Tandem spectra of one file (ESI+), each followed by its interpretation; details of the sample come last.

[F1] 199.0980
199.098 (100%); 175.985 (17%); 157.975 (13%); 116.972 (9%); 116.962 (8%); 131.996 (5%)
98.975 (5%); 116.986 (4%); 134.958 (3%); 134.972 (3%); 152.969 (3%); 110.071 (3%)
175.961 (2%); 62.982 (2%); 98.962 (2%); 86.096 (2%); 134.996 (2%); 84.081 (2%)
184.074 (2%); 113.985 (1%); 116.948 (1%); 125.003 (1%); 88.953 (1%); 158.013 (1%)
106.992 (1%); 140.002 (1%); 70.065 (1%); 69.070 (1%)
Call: No formula scored well. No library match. Elutes at 0.6 min.

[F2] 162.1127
162.113 (100%) "C7H16NO3+ precursor"; 103.039 (19%) "C4H7O3+ loss of C3H9N"; 70.065 (17%) "C4H8N+ loss of C3H8O3"; 60.081 (16%) "C3H10N+ loss of C4H6O3"; 102.091 (5%) "C5H12NO+ loss of C2H4O2"; 85.028 (4%) "C4H5O2+ loss of C3H11NO"
112.087 (3%); 84.960 (3%); 144.023 (2%); 121.008 (2%); 139.018 (2%); 130.098 (2%)
144.114 (1%); 85.065 (1%) "C5H9O+ loss of C2H7NO2"; 85.024 (1%); 114.887 (1%)
Call: Ion formula C7H16NO3+; adduct and structure open. This scan alone may not settle the call. Elutes at 0.6 min.

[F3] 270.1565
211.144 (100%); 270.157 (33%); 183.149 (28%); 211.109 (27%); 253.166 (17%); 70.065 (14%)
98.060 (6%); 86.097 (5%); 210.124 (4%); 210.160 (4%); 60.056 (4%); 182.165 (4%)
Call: Likely formula C11H19N5O3 ([M+H]+, ion C11H20N5O3+). Elutes at 0.6 min.

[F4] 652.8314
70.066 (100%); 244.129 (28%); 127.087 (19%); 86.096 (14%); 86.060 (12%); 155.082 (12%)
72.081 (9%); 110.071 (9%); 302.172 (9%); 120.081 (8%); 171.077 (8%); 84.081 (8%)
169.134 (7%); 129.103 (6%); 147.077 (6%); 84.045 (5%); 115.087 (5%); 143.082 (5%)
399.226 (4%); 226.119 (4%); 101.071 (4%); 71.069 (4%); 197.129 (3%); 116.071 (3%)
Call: No formula scored well. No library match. Elutes at 0.7 min.

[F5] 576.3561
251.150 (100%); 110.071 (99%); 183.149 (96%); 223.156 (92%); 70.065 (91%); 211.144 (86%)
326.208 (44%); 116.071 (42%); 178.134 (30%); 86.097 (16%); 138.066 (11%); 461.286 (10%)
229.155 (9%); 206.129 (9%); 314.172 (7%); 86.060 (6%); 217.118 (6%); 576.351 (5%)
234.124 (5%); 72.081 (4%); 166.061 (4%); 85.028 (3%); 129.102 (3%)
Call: No formula scored well. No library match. Elutes at 0.7 min.

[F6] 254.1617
254.161 (100%) "C11H20N5O2+ precursor"; 195.113 (74%) "C10H15N2O2+ loss of CH5N3"; 194.129 (13%) "C10H16N3O+ loss of CH4N2O"; 167.118 (6%) "C9H15N2O+ loss of C2H5N3O"; 237.135 (5%) "C11H17N4O2+ loss of NH3"; 70.065 (4%) "C4H8N+ loss of C7H12N4O2"
110.071 (3%)
Call: Tentatively Verpacamide A, NC(N)=NCCCC1NC(=O)C2CCCN2C1=O or a related isomer (C11H19N5O2, [M+H]+). Class: Carboxylic acids and derivatives. Elutes at 0.7 min.
Candidates for C11H19N5O2 [M+H]+, with the chance of each: Verpacamide A, NC(N)=NCCCC1NC(=O)C2CCCN2C1=O, p=60% | not listed, p=40%

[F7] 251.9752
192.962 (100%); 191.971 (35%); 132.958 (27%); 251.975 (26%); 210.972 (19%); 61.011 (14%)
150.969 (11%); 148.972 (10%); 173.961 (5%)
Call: Reads as inorganic or metal-containing ion. Elutes at 0.7 min.

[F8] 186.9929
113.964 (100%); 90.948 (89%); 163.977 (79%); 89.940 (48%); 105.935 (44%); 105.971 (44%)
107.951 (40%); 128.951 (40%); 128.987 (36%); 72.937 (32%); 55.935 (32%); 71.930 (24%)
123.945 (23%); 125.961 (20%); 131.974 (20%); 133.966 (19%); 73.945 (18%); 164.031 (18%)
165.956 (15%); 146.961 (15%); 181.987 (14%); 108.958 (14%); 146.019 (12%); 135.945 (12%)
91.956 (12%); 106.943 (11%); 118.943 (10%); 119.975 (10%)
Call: Reads as inorganic or metal-containing ion. Elutes at 0.7 min.

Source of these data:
Species: Bifidobacterium adolescentis
MS platform: Q Exactive
Extract: methanol-water 1:1
Medium: PBS 1x enriched with chemical compounds
Setting: anaerobic
Time: 72 h
Material: bacterial culture
Method: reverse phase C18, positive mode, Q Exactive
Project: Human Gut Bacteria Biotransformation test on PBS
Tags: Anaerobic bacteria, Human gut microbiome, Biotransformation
